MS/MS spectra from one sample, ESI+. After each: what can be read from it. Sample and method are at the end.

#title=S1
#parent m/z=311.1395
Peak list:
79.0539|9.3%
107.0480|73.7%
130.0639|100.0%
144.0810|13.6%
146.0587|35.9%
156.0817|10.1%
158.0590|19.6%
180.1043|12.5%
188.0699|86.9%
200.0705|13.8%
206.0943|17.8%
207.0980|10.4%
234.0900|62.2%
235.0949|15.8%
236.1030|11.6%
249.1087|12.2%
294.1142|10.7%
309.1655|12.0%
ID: Tentatively O=C(O)C(Cc1c[nH]c2ccccc12)NCc1ccc(O)cc1 or a related isomer (C18H18N2O3, [M+H]+). Observed at 215 s.
Structure candidates for C18H18N2O3 [M+H]+, most likely first: O=C(O)C(Cc1c[nH]c2ccccc12)NCc1ccc(O)cc1, p=28% | O=C(O)C(Cc1c[nH]c2ccccc12)NCc1ccccc1O, p=4% | not listed, p=68%

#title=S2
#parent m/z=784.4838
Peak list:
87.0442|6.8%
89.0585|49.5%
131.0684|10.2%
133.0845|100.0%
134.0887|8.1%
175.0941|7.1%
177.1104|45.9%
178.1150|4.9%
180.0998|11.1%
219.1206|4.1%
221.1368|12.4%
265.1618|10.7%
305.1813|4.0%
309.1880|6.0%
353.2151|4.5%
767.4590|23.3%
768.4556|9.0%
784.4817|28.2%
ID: Losses from the precursor: NH3 to 767.4590. Likely HO-PEG17-OH, OCCOCCOCCOCCOCCOCCOCCOCCOCCOCCOCCOCCOCCOCCOCCOCCOCCO (C34H70O18, [M+NH4]+). Observed at 248 s.
Structure candidates for C34H70O18 [M+NH4]+, most likely first: HO-PEG17-OH, OCCOCCOCCOCCOCCOCCOCCOCCOCCOCCOCCOCCOCCOCCOCCOCCOCCO, p=79% | not listed, p=21%

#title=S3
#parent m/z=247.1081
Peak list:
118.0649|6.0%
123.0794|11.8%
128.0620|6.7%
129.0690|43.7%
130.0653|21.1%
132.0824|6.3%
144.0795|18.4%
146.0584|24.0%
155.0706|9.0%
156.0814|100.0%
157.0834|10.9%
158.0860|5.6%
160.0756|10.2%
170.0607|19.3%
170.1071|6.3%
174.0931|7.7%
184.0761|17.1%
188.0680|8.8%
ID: Ion C13H15N2O3+, likely [M+H]+ of C13H14N2O3; structure open. Observed at 89 s.
Structure candidates for C13H14N2O3 [M+H]+, most likely first: O=C(O)C1Cc2c([nH]c3ccccc23)C(CO)N1, p=38% | 3-(2-acetyl-1H-indol-3-yl)-2-aminopropanoic acid, CC(=O)c1[nH]c2ccccc2c1CC(N)C(=O)O, p=4% | 3-(3-acetylindol-3-yl)-2-aminopropanoic acid, CC(=O)C1(CC(N)C(=O)O)C=Nc2ccccc21, p=3% | not listed, p=55%

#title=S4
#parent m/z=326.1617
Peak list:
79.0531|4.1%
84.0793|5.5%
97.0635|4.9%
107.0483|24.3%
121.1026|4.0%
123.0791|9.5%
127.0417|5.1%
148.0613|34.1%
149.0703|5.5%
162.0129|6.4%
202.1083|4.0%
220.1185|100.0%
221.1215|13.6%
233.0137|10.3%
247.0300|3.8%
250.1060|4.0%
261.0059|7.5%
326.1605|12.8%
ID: Best ion formula, uncertain: C16H24NO6+. This spectrum alone may not be enough to confirm it. Observed at 111 s.

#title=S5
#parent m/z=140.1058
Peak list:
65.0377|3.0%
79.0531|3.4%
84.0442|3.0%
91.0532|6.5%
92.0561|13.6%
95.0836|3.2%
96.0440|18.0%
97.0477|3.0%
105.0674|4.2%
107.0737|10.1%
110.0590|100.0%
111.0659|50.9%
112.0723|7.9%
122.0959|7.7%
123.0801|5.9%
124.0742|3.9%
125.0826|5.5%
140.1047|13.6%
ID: Ion C8H14NO+, likely [M+H]+ of C8H13NO; structure open. Observed at 227 s.

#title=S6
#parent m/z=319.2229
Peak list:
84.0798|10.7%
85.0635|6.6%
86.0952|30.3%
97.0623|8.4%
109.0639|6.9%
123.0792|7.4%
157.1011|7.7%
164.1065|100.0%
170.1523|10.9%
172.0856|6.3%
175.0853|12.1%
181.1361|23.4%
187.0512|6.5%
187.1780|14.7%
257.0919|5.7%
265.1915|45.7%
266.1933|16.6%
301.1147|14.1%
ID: Losses from the precursor: 3 H2O to 265.1915. Low-mass fragments fit 86.0952 C5H12N+, 84.0798 C5H10N+. Commonly read as 86.0952 (leucine or isoleucine immonium), though other structures fit. Ranked ion formulas (unconfirmed): C15H31N2O5+ 0.17. Observed at 77 s.

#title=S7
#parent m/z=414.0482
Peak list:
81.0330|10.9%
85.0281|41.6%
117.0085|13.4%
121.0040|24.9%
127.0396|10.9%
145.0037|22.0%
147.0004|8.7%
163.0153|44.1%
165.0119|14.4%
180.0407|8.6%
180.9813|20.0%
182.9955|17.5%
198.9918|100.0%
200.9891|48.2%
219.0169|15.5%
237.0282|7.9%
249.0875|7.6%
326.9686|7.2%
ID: Likely Sucralose, OCC1OC(OC2(CCl)OC(CCl)C(O)C2O)C(O)C(O)C1Cl or a close isomer (C12H19Cl3O8, [M+NH4]+). Observed at 182 s.
Structure candidates for C12H19Cl3O8 [M+NH4]+, most likely first: Sucralose, OCC1OC(OC2(CCl)OC(CCl)C(O)C2O)C(O)C(O)C1Cl, p=19% | OCC1OC(CCl)(OC2OC(CCl)C(Cl)C(O)C2O)C(O)C1O, p=15% | OCC1(OC2OC(CCl)C(Cl)C(O)C2O)OC(CCl)C(O)C1O, p=15% | OC1C(CCl)OC(OC2(CCl)OC(CCl)C(O)C2O)C(O)C1O, p=10% | CC1(OC2OC(CO)C(Cl)C(O)C2O)OC(C(Cl)Cl)C(O)C1O, p=8% | not listed, p=33%

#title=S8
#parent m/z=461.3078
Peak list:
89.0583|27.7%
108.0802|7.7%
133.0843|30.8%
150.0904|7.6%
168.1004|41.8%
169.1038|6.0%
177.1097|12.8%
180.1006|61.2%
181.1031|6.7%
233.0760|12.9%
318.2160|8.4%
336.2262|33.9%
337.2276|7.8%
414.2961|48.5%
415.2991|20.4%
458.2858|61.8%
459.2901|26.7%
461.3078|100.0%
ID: Low-mass fragments fit 108.0802 C7H10N+, 89.0583 C4H9O2+. Commonly read as 89.0583 (polyethylene glycol unit), though other structures fit. Observed at 254 s.

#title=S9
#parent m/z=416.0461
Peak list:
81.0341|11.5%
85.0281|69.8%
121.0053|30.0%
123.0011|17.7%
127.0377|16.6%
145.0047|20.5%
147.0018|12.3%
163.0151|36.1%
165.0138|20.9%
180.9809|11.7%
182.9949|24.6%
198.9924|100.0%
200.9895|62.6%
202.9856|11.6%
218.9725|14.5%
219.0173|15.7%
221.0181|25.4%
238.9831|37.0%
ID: Low-mass fragments fit 85.0281 C4H5O2+, 81.0341 C5H5O+. Observed at 181 s.

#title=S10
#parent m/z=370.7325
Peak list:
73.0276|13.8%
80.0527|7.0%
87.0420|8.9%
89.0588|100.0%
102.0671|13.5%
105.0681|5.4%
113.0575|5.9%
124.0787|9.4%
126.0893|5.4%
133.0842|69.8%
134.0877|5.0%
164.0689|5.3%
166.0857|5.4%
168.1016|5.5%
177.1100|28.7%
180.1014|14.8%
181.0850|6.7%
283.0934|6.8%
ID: Low-mass fragments fit 89.0588 C4H9O2+, 73.0276 C3H5O2+. Commonly read as 89.0588 (polyethylene glycol unit), though other structures fit. Observed at 244 s.

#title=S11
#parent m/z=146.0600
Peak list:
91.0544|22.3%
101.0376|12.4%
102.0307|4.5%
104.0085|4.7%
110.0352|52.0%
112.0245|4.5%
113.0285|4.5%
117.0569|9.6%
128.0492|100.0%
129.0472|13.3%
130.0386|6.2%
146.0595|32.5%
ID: Losses from the precursor: H2O to 128.0492, CH3NO to 101.0376. Best ion formula, uncertain: C9H8NO+. May be an in-source fragment. Observed at 181 s.

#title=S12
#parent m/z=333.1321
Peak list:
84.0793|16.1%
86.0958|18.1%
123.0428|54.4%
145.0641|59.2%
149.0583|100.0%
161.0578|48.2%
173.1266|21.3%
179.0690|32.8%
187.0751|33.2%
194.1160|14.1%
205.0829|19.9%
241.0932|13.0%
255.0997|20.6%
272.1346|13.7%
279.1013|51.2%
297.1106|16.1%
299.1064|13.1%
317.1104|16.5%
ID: Losses from the precursor: 2 H2O to 297.1106, 3 H2O to 279.1013, C6H10O4 to 187.0751. Low-mass fragments fit 86.0958 C5H12N+, 84.0793 C5H10N+. Commonly read as 86.0958 (leucine or isoleucine immonium), 84.0793 (lysine or pipecolate immonium), though other structures fit. Observed at 213 s.

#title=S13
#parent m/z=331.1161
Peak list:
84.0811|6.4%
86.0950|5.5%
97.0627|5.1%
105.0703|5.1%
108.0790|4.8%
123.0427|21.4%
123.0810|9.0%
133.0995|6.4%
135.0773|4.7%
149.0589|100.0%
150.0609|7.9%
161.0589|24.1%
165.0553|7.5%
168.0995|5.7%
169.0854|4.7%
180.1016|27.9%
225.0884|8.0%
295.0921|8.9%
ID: Best ion formula, uncertain: C18H19O6+. Observed at 229 s.

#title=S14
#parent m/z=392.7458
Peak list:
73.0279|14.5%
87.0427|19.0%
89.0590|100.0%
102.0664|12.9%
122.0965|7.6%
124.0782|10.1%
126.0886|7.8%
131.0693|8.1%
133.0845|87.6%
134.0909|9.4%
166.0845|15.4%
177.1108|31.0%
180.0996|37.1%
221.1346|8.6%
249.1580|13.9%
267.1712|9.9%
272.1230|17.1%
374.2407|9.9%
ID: Low-mass fragments fit 89.0590 C4H9O2+, 87.0427 C4H7O2+, 73.0279 C3H5O2+. Commonly read as 89.0590 (polyethylene glycol unit), though other structures fit. Observed at 247 s.

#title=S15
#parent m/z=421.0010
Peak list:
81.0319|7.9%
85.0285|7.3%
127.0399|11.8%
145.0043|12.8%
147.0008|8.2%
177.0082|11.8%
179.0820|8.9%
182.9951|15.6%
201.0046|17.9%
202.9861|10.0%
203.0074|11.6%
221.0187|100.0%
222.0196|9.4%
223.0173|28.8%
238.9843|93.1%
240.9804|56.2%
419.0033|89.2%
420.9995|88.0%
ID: Low-mass fragments fit 85.0285 C4H5O2+. Observed at 186 s.

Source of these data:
Source: Homo sapiens
Acquired on: maXis
Sample: method: C18 RP-UHPLC, positive ESI, Bruker maXis Impact HD; extract: 90% ethanol, resuspended in 50% methanol; material: feces (swab extract)
Data set: feeding study
Tags: human, fecal, swab wash test
